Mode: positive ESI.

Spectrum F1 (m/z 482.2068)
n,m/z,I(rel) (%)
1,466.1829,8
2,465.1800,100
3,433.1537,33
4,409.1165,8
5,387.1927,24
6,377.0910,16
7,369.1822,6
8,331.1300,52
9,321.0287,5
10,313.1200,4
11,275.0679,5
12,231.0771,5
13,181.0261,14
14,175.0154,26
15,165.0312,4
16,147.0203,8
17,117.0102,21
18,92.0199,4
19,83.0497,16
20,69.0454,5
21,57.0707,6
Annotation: Tentative composition C20H38NO8P2+. Retention 137 s.
Peak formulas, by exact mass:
m/z 57.0707 C4H9+
m/z 83.0497 C5H7O+
m/z 147.0203 C5H8O3P+
m/z 165.0312 C5H10O4P+
m/z 175.0154 C6H8O4P+
m/z 181.0261 C5H10O5P+
m/z 369.1822 C19H30O5P+
m/z 433.1537 C19H31O7P2+ (loss of CH7NO)
m/z 465.1800 C20H35O8P2+ (loss of NH3)

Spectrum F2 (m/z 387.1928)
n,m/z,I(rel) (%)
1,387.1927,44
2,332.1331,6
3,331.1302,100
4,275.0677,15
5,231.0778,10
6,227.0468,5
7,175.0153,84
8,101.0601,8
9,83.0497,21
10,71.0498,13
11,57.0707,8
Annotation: Tentative composition C21H27N2O5+. Retention 140 s.
Peak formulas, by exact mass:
m/z 57.0707 C4H9+
m/z 71.0498 C4H7O+
m/z 83.0497 C5H7O+
m/z 101.0601 C5H9O2+
m/z 231.0778 C12H11N2O3+
m/z 275.0677 C13H11N2O5+
m/z 331.1302 C17H19N2O5+ (loss of C4H8)
m/z 387.1927 C21H27N2O5+ (precursor)

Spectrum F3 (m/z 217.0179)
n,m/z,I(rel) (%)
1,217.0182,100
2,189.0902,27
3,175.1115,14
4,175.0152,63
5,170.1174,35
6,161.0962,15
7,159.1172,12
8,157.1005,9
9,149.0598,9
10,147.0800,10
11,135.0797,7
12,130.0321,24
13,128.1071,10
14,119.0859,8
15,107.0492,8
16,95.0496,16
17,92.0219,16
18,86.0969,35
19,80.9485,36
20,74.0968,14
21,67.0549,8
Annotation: Low-mass fragments fit 107.0492 C7H7O+, 95.0496 C6H7O+, 67.0549 C5H7+. No confident formula. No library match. Retention 140 s.

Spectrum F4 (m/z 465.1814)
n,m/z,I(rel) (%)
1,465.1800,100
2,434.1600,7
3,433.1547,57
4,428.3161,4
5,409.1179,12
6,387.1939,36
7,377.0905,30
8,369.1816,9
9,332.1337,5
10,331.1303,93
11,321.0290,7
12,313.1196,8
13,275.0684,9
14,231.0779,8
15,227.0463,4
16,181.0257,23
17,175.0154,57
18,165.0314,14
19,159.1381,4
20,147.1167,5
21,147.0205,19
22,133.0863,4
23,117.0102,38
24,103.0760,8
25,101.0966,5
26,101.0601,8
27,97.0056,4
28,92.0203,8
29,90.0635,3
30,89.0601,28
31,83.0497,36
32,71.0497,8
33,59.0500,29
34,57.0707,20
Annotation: Low-mass fragments fit 147.1167 C11H15+, 103.0760 C5H11O2+, 101.0601 C5H9O2+, 89.0601 C4H9O2+, 83.0497 C5H7O+, 71.0497 C4H7O+. No confident formula. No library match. Retention 137 s.

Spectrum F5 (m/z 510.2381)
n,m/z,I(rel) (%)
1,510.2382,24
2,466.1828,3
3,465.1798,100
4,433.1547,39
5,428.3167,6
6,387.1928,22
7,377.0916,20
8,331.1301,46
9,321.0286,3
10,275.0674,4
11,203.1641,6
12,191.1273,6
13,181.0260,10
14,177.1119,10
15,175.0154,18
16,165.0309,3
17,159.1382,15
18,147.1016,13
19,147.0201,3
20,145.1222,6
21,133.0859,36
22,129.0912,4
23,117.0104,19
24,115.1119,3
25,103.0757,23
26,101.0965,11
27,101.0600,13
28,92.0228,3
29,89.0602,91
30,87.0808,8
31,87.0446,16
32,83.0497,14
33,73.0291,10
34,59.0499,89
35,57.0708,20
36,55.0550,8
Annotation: Tentative composition C22H42NO8P2+. A better scan would help confirm this. Retention 137 s.
Peak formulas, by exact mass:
m/z 55.0550 C4H7+
m/z 57.0708 C4H9+
m/z 59.0499 C3H7O+
m/z 73.0291 C3H5O2+
m/z 83.0497 C5H7O+
m/z 87.0446 C4H7O2+
m/z 87.0808 C5H11O+
m/z 89.0602 C4H9O2+
m/z 101.0600 C5H9O2+
m/z 101.0965 C6H13O+
m/z 103.0757 C5H11O2+
m/z 133.0859 C6H13O3+
m/z 145.1222 C8H17O2+
m/z 147.1016 C7H15O3+
m/z 159.1382 C9H19O2+
m/z 175.0154 C6H8O4P+
m/z 177.1119 C8H17O4+
m/z 181.0260 C5H10O5P+
m/z 191.1273 C9H19O4+
m/z 203.1641 C11H23O3+
m/z 433.1547 C19H31O7P2+ (loss of C3H11NO)
m/z 465.1798 C20H35O8P2+ (loss of C2H7N)
m/z 510.2382 C22H42NO8P2+ (precursor)

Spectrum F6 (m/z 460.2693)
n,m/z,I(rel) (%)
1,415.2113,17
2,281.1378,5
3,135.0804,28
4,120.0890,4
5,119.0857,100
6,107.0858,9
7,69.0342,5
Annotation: Formula candidates: C26H38NO6+ (81% of fragment height). If C26H38NO6+: fragment formulas: 415.2113 C24H31O6+, 135.0804 C9H11O+, 119.0857 C9H11+, 107.0858 C8H11+, 69.0342 C4H5O+. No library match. Retention 138 s.

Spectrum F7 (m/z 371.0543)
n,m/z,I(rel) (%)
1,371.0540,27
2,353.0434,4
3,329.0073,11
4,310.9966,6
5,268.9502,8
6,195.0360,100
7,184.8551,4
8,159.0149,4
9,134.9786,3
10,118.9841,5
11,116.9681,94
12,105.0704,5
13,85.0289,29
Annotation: Reads as metal adduct ion. Retention 135 s.

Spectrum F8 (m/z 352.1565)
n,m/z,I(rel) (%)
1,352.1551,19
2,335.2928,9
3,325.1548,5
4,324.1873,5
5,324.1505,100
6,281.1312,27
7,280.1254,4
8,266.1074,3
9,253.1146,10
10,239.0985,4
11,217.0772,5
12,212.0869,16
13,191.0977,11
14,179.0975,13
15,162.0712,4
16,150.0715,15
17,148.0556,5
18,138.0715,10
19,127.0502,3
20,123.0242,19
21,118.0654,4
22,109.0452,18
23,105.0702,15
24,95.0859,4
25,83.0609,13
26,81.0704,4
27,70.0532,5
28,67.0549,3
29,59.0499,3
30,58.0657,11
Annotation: Low-mass fragments fit 105.0702 C8H9+, 83.0609 C4H7N2+, 58.0657 C3H8N+. No confident formula. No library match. Retention 137 s.

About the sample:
Sample origin: Homo sapiens
MS platform: Q-Exactive MS
Study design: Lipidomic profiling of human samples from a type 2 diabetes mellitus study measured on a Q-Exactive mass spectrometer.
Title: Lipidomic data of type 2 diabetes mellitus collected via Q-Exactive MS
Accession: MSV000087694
